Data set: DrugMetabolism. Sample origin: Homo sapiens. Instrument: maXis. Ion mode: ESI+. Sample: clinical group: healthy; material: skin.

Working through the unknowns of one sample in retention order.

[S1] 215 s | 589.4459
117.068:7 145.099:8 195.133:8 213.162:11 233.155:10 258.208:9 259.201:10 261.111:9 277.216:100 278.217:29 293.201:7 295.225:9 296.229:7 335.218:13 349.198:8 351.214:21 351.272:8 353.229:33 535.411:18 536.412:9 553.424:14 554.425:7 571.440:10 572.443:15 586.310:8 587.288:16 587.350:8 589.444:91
Losses from the precursor: 2 H2O to 553.424, 3 H2O to 535.411. Ion formula probably C36H61O6+.

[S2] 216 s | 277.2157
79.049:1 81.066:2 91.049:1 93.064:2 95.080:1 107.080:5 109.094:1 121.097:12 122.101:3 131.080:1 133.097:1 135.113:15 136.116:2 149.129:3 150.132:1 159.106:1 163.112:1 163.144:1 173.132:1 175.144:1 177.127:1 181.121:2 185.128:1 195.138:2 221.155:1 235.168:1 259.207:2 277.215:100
Composition C18H29O2+; not identified further.

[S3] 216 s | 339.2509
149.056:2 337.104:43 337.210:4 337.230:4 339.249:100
Ion formula probably C18H36NaO4+. A better scan would help confirm this.

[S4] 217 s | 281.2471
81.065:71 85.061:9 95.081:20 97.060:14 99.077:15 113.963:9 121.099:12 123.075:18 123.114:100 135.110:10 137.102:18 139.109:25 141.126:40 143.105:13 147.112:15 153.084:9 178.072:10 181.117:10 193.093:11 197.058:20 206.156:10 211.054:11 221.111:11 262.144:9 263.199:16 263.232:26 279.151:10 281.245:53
Ion formula probably C18H33O2+. Much of the strong signal is not assigned to this ion.

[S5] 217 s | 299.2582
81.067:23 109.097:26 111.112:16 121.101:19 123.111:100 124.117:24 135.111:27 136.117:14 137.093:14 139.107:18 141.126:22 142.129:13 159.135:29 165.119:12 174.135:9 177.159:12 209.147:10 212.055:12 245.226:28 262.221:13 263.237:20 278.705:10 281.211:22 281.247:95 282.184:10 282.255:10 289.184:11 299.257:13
Losses from the precursor: H2O to 281.247, 2 H2O to 263.237, 3 H2O to 245.226. Ion formula probably C18H35O3+. Much of the strong signal is not assigned to this ion.

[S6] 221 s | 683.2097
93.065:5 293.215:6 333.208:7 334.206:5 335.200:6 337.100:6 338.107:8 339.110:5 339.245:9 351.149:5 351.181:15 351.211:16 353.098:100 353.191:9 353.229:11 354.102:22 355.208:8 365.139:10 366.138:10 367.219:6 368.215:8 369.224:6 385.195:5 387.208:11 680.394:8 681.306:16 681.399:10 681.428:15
Ion formula probably C36H36NaO12+.

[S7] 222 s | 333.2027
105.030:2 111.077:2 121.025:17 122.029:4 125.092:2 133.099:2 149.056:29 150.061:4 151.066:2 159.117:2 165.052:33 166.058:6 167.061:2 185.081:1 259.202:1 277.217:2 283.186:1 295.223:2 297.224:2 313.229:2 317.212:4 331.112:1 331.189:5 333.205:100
Ion formula probably C20H29O4+. A better scan would help confirm this.

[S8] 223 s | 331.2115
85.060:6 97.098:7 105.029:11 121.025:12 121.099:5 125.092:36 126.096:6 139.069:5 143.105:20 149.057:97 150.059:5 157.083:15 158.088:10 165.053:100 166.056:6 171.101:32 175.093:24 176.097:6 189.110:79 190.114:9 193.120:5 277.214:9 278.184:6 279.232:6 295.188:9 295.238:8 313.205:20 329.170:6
Ion formula probably C17H31O6+.
Possible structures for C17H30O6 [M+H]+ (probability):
  CC(C)(CCCCOC(=O)CCCCC(C)(C)C(=O)O)C(=O)O, p=0.07
  CCC1OC(C(C)OCC2COC(C)(CCC(C)=O)O2)CC1O, p=0.05
  other, p=0.88

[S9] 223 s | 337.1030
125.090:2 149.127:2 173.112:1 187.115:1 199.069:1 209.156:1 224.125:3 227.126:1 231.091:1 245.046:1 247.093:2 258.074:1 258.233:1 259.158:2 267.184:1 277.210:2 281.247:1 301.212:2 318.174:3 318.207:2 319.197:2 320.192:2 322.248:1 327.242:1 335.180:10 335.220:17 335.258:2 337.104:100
Low-mass fragments fit 149.127 C6H17N2O2+.

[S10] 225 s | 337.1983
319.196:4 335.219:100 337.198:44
Ion formula probably C17H30NaO5+. Another ion of the same compound would help confirm this.

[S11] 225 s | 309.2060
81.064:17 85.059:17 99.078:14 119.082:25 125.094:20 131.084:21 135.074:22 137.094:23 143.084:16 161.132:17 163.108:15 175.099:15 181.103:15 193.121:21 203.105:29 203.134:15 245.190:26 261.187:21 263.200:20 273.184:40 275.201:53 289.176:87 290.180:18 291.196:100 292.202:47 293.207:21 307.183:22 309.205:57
Losses from the precursor: H2O to 291.196, 2 H2O to 273.184, CH2O2 to 263.200, CH2O2 + H2O to 245.190. Composition C18H29O4+; not identified further.

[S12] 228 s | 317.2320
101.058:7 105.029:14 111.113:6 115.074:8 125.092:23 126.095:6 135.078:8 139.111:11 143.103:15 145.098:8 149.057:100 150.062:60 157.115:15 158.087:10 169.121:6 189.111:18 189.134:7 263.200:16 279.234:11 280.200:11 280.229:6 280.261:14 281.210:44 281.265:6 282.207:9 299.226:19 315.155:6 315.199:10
Losses from the precursor: 2 H2O to 281.210, 3 H2O to 263.200. Ion formula probably C17H33O5+. The call may need more than this one scan. Much of the strong signal is not assigned to this ion.

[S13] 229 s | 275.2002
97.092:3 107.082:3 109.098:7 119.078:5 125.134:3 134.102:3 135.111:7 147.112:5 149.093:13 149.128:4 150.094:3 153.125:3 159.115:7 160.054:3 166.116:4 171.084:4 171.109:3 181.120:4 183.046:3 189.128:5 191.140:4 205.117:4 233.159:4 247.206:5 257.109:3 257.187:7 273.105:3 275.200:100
Losses from the precursor: H2O to 257.187, CO to 247.206. Composition C18H27O2+; not identified further. A better scan would help confirm this.

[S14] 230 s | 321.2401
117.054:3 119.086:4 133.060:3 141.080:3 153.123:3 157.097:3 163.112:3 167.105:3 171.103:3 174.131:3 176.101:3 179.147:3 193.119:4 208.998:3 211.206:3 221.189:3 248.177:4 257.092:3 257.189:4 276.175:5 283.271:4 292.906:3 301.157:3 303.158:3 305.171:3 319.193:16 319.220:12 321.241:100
Ion formula probably C18H34NaO3+. Another ion of the same compound would help confirm this.

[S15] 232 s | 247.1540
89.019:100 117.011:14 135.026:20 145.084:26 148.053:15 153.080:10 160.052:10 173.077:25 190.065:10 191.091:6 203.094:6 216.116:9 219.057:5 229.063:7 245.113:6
Likely formula C12H22O5 ([M+H]+, ion C12H23O5+). Much of the strong signal is not assigned to this ion.

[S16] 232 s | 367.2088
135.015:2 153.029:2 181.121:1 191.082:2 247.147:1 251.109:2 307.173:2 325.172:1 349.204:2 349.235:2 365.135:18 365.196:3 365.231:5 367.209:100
Ion formula probably C18H32NaO6+. Another ion of the same compound would help confirm this.

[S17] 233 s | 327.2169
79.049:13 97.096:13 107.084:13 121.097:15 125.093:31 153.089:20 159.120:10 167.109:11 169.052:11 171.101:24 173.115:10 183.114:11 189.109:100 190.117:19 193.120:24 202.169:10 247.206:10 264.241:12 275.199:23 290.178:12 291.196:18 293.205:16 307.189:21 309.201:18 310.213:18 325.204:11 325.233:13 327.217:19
Losses from the precursor: 2 H2O to 291.196. Ion formula probably C18H31O5+. The call may need more than this one scan. Much of the strong signal is not assigned to this ion.

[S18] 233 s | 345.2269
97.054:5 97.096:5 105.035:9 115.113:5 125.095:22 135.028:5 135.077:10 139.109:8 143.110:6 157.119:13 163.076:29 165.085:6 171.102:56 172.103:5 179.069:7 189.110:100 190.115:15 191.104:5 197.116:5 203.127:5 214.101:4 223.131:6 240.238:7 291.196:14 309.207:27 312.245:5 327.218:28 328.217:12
Losses from the precursor: H2O to 327.218, 2 H2O to 309.207, 3 H2O to 291.196. Ion formula probably C18H33O6+.

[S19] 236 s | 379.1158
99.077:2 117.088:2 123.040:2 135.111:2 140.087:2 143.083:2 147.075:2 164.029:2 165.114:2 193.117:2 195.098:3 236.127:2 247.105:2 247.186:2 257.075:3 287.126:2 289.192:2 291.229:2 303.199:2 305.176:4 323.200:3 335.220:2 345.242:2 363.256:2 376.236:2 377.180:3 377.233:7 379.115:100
Low-mass fragments fit 147.075 C5H11N2O3+, 135.111 C5H15N2O2+.
